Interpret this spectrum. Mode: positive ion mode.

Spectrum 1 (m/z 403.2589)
58.066;30% C3H8N+,60.045;28% C2H6NO+,70.066;51% C4H8N+,74.097;79% C4H12N+,85.065;100% C5H9O+,95.086;29% C7H11+,109.101;30% C8H13+,251.179;27% C19H23+,276.196;92% C17H26NO2+,277.199;24%
Ion formula probably C23H35N2O4+. This ion alone may not settle the call. Eluted at 2.8 min.

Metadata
Source given for the study: environmental samples
Instrument: Q Exactive HF
Preparation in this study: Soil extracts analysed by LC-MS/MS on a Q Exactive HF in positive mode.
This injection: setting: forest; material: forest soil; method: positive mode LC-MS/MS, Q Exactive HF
Dataset: Tuebingen Forest Soil Meta-Metabolome
